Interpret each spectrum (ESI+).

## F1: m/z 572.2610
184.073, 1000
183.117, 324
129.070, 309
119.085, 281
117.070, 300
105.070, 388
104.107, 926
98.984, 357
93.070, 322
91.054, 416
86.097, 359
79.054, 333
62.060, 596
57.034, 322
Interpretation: Formula candidates: C27H43NO10P+ 0.69; C32H39NNaO7+ 0.19. Under C27H43NO10P+: peaks explained: 184.073 C5H15NO4P+, 183.117 C14H15+, 129.070 C10H9+, 119.085 C9H11+, 117.070 C9H9+, 105.070 C8H9+, 104.107 C5H14NO+, 98.984 H4O4P+, 93.070 C7H9+, 91.054 C7H7+, 86.097 C5H12N+, 79.054 C6H7+, 62.060 C2H8NO+, 57.034 C3H5O+. tR 4.4 min.

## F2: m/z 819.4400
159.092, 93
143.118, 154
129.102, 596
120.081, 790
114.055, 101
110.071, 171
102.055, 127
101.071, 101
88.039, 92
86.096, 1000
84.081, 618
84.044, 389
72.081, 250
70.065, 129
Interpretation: Fragments with one fitting formula: 159.092 C10H11N2+, 143.118 C7H15N2O+, 129.102 C6H13N2O+, 120.081 C8H10N+, 114.055 C5H8NO2+, 110.071 C5H8N3+, 102.055 C4H8NO2+, 101.071 C4H9N2O+, 88.039 C3H6NO2+, 86.096 C5H12N+, 84.081 C5H10N+, 84.044 C4H6NO+, 72.081 C4H10N+, 70.065 C4H8N+. Often a marker: 120.081 (phenylalanine immonium), 110.071 (histidine immonium), 86.096 (leucine or isoleucine immonium); isomers are possible. tR 4.3 min.

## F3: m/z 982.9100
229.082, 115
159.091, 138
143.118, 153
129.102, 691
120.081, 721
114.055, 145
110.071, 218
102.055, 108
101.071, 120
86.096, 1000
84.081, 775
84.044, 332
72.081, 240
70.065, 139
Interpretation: Fragments with one fitting formula: 159.091 C10H11N2+, 143.118 C7H15N2O+, 129.102 C6H13N2O+, 120.081 C8H10N+, 114.055 C5H8NO2+, 110.071 C5H8N3+, 102.055 C4H8NO2+, 101.071 C4H9N2O+, 86.096 C5H12N+, 84.081 C5H10N+, 84.044 C4H6NO+, 72.081 C4H10N+, 70.065 C4H8N+. Often a marker: 120.081 (phenylalanine immonium), 110.071 (histidine immonium), 86.096 (leucine or isoleucine immonium); isomers are possible. tR 4.2 min.

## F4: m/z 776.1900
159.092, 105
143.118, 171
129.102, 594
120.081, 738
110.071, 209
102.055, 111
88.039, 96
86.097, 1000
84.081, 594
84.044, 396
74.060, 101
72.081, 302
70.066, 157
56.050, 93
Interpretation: Fragments with one fitting formula: 159.092 C10H11N2+, 143.118 C7H15N2O+, 129.102 C6H13N2O+, 120.081 C8H10N+, 110.071 C5H8N3+, 102.055 C4H8NO2+, 88.039 C3H6NO2+, 86.097 C5H12N+, 84.081 C5H10N+, 84.044 C4H6NO+, 74.060 C3H8NO+, 72.081 C4H10N+, 70.066 C4H8N+, 56.050 C3H6N+. Often a marker: 120.081 (phenylalanine immonium), 110.071 (histidine immonium), 86.097 (leucine or isoleucine immonium); isomers are possible. tR 4.4 min.

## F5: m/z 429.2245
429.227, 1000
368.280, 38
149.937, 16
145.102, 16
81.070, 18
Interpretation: Tentative composition C23H34NaO6+. This scan alone may not settle the call. tR 4.4 min.

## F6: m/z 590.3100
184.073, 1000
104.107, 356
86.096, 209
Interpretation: Tentative composition C28H49NO10P+. Confidence 0.75. tR 4.4 min.
Assigned peaks: m/z 184.073 C5H15NO4P+ | m/z 104.107 C5H14NO+ | m/z 86.096 C5H12N+

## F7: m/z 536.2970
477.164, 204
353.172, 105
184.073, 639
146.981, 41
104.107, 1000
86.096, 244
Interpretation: Fragments with one fitting formula: 104.107 C5H14NO+, 86.096 C5H12N+. Often a marker: 104.107 (choline); isomers are possible. tR 4.3 min.

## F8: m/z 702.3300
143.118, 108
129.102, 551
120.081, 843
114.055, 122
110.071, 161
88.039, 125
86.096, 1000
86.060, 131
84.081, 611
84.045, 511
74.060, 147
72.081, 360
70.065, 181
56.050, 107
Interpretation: Fragments with one fitting formula: 143.118 C7H15N2O+, 129.102 C6H13N2O+, 120.081 C8H10N+, 114.055 C5H8NO2+, 110.071 C5H8N3+, 88.039 C3H6NO2+, 86.096 C5H12N+, 86.060 C4H8NO+, 84.081 C5H10N+, 84.045 C4H6NO+, 74.060 C3H8NO+, 72.081 C4H10N+, 70.065 C4H8N+, 56.050 C3H6N+. Often a marker: 120.081 (phenylalanine immonium), 110.071 (histidine immonium), 84.081 (lysine or pipecolate immonium); isomers are possible. tR 4.2 min.

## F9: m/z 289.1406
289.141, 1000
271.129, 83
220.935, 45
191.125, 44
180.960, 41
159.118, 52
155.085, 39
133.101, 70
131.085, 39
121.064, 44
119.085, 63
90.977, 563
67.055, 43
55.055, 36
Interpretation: Tentative composition C15H22NaO4+. This scan alone may not settle the call. tR 4.3 min.

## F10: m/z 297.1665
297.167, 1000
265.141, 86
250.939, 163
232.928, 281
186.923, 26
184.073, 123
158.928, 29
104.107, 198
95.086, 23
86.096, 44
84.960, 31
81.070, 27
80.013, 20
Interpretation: Reads as inorganic or metal-containing ion. This scan alone may not settle the call. Confidence 0.78. tR 4.5 min.

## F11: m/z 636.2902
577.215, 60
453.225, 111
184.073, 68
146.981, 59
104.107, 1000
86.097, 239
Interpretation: Tentative composition C30H48NNaO10P+. This ion alone may not settle the call. Confidence 0.88. tR 4.4 min.
Assigned peaks: m/z 577.215 C27H39NaO10P+ loss of C3H9N | m/z 146.981 C2H5NaO4P+ | m/z 104.107 C5H14NO+ | m/z 86.097 C5H12N+

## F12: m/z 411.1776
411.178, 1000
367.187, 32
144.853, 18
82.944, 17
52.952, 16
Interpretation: The ion is C22H28NaO6+. tR 4.3 min.

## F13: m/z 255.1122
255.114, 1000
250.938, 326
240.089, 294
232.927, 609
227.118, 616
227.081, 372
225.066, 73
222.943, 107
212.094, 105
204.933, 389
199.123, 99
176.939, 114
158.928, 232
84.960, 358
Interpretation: The ion is C15H15N2O2+. This scan alone may not settle the call. tR 4.3 min.

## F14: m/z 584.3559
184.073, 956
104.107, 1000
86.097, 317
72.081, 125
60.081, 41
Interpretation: Fragments with one fitting formula: 104.107 C5H14NO+, 86.097 C5H12N+, 72.081 C4H10N+. Often a marker: 104.107 (choline); isomers are possible. tR 4.2 min.

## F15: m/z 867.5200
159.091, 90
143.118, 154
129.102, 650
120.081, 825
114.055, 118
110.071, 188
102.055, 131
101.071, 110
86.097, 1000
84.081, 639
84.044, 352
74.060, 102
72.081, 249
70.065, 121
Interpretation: Fragments with one fitting formula: 159.091 C10H11N2+, 143.118 C7H15N2O+, 129.102 C6H13N2O+, 120.081 C8H10N+, 114.055 C5H8NO2+, 110.071 C5H8N3+, 102.055 C4H8NO2+, 101.071 C4H9N2O+, 86.097 C5H12N+, 84.081 C5H10N+, 84.044 C4H6NO+, 74.060 C3H8NO+, 72.081 C4H10N+, 70.065 C4H8N+. Often a marker: 120.081 (phenylalanine immonium), 110.071 (histidine immonium), 86.097 (leucine or isoleucine immonium); isomers are possible. tR 4.3 min.

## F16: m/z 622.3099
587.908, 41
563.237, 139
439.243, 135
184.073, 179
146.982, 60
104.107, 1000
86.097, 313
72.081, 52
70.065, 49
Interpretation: Tentatively the lipid PC 22:5;O (C30H50NO9P, [M+Na]+). Confidence 0.53. tR 4.4 min.
Assigned peaks: m/z 563.237 C27H41NaO9P+ loss of C3H9N | m/z 439.243 C18H41NaO8P+ loss of C12H9NO | m/z 146.982 C2H5NaO4P+ | m/z 104.107 C5H14NO+ | m/z 86.097 C5H12N+ | m/z 72.081 C4H10N+ | m/z 70.065 C4H8N+

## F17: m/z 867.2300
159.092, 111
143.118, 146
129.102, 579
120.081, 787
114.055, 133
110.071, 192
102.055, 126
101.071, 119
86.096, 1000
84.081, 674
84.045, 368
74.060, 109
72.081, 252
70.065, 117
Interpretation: Fragments with one fitting formula: 159.092 C10H11N2+, 143.118 C7H15N2O+, 129.102 C6H13N2O+, 120.081 C8H10N+, 114.055 C5H8NO2+, 110.071 C5H8N3+, 102.055 C4H8NO2+, 101.071 C4H9N2O+, 86.096 C5H12N+, 84.081 C5H10N+, 84.045 C4H6NO+, 74.060 C3H8NO+, 72.081 C4H10N+, 70.065 C4H8N+. Often a marker: 120.081 (phenylalanine immonium), 110.071 (histidine immonium), 86.096 (leucine or isoleucine immonium); isomers are possible. tR 4.4 min.

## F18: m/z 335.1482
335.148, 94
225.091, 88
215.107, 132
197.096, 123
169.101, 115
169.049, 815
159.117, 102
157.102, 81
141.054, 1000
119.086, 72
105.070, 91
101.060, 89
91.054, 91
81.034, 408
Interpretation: Precursor loses C6H8O6 to 159.117. Formula candidates: C18H23O6+ 0.85. If right, neutral C18H22O6, [M+H]+. Under C18H23O6+: assigned ions: 225.091 C15H13O2+, 215.107 C14H15O2+, 197.096 C14H13O+, 169.101 C13H13+, 169.049 C8H9O4+, 159.117 C12H15+, 157.102 C12H13+, 141.054 C7H9O3+, 119.086 C9H11+, 105.070 C8H9+, 101.060 C5H9O2+, 91.054 C7H7+, 81.034 C5H5O+. tR 4.2 min.

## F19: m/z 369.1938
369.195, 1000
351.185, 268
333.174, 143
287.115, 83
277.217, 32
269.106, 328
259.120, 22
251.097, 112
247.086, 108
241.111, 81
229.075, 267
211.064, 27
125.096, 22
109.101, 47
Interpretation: Fragments with one fitting formula: 125.096 C8H13O+, 109.101 C8H13+. tR 4.4 min.

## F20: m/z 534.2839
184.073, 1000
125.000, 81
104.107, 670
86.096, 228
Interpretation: Fragments with one fitting formula: 104.107 C5H14NO+, 86.096 C5H12N+. Often a marker: 104.107 (choline); isomers are possible. Formula candidates: C25H45NO9P+ 0.09. tR 4.5 min.

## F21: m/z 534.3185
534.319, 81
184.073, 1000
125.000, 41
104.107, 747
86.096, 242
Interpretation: Probably PC 18:2, C26H48NO8P, as [M+H]+. Confidence 0.88. tR 4.5 min.
Assigned peaks: m/z 534.319 precursor | m/z 184.073 C5H15NO4P+ | m/z 125.000 C2H6O4P+ | m/z 104.107 C5H14NO+ | m/z 86.096 C5H12N+

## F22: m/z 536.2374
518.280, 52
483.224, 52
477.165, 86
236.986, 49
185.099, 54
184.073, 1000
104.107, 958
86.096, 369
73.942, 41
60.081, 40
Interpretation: Fragments with one fitting formula: 104.107 C5H14NO+, 86.096 C5H12N+. Often a marker: 104.107 (choline); isomers are possible. Formula candidates: C25H40NNaO8P+ 0.37. tR 4.4 min.

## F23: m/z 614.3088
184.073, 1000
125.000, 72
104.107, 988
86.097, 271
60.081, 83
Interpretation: Tentative composition C30H49NO10P+. Class: Glycerophospholipids. Confidence 0.90. tR 4.4 min.
Assigned peaks: m/z 184.073 C5H15NO4P+ | m/z 125.000 C2H6O4P+ | m/z 104.107 C5H14NO+ | m/z 86.097 C5H12N+ | m/z 60.081 C3H10N+

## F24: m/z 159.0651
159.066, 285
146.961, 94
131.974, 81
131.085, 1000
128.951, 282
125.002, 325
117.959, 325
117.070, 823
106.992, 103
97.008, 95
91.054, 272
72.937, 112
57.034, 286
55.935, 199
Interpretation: Tentative composition C7H11O4+. This scan alone may not settle the call. tR 4.1 min.

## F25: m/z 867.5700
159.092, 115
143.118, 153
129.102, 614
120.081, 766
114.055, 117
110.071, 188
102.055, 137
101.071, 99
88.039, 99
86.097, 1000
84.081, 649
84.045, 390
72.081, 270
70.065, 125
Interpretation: Fragments with one fitting formula: 159.092 C10H11N2+, 143.118 C7H15N2O+, 129.102 C6H13N2O+, 120.081 C8H10N+, 114.055 C5H8NO2+, 110.071 C5H8N3+, 102.055 C4H8NO2+, 101.071 C4H9N2O+, 88.039 C3H6NO2+, 86.097 C5H12N+, 84.081 C5H10N+, 84.045 C4H6NO+, 72.081 C4H10N+, 70.065 C4H8N+. Often a marker: 120.081 (phenylalanine immonium), 110.071 (histidine immonium), 86.097 (leucine or isoleucine immonium); isomers are possible. tR 4.3 min.

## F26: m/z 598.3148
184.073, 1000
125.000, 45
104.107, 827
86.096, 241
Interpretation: Fragments with one fitting formula: 104.107 C5H14NO+, 86.096 C5H12N+. Often a marker: 104.107 (choline); isomers are possible. tR 4.5 min.

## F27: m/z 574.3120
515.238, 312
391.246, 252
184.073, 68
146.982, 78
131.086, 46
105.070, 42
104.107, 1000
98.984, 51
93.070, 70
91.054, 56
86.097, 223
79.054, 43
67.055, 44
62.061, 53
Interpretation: Tentatively the lipid LPC 18:2;O2 (C26H50NO9P, [M+Na]+). Confidence 0.77. tR 4.3 min.
Assigned peaks: m/z 515.238 C23H41NaO9P+ loss of C3H9N | m/z 391.246 C21H36NaO5+ loss of C5H14NO4P | m/z 146.982 C2H5NaO4P+ | m/z 131.086 C10H11+ | m/z 105.070 C8H9+ | m/z 104.107 C5H14NO+ | m/z 93.070 C7H9+ | m/z 91.054 C7H7+ | m/z 86.097 C5H12N+ | m/z 79.054 C6H7+ | m/z 67.055 C5H7+ | m/z 62.061 C2H8NO+

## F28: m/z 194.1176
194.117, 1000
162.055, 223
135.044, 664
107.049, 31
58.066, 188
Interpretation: Tentatively (4-carboxyphenyl)methyl-trimethylazanium, C[N+](C)(C)Cc1ccc(C(=O)O)cc1 (C11H16NO2, [M]+). Confidence 0.55. tR 4.2 min.
Structure candidates for C11H16NO2 [M]+, most likely first: (4-carboxyphenyl)methyl-trimethylazanium, C[N+](C)(C)Cc1ccc(C(=O)O)cc1 0.55 | (3-carboxyphenyl)methyl-trimethylazanium, C[N+](C)(C)Cc1cccc(C(=O)O)c1 0.06 | something else 0.39
Assigned peaks: m/z 194.117 precursor | m/z 135.044 C8H7O2+ loss of C3H9N | m/z 107.049 C7H7O+ loss of C4H9NO | m/z 58.066 C3H8N+ loss of C8H8O2

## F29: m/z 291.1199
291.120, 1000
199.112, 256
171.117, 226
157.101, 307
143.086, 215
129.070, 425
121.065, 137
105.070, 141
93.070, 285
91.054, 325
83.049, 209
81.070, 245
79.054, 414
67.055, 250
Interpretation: Ion C14H20NaO5+, likely [M+Na]+ of C14H20O5; structure open. Confidence 0.82. tR 4.4 min.
Assigned peaks: m/z 291.120 precursor | m/z 199.112 C14H15O+ loss of H5NaO4 | m/z 171.117 C13H15+ loss of CH5NaO5 | m/z 157.101 C12H13+ loss of C2H7NaO5 | m/z 143.086 C11H11+ loss of C3H9NaO5 | m/z 129.070 C10H9+ loss of C4H11NaO5 | m/z 121.065 C8H9O+ loss of C6H11NaO4 | m/z 105.070 C8H9+ loss of C6H11NaO5 | m/z 93.070 C7H9+ loss of C7H11NaO5 | m/z 91.054 C7H7+ | m/z 83.049 C5H7O+ | m/z 81.070 C6H9+ | m/z 79.054 C6H7+ | m/z 67.055 C5H7+

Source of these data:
Source: Mus musculus
Mass spectrometer: Q Exactive
Preparation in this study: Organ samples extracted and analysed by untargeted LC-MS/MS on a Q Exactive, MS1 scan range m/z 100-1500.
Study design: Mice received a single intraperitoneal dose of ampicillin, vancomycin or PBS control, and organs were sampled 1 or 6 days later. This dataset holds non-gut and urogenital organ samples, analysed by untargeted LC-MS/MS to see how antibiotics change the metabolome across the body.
Material: heart
Sex: female
Study: ABX 3D Mouse Plates 22-28
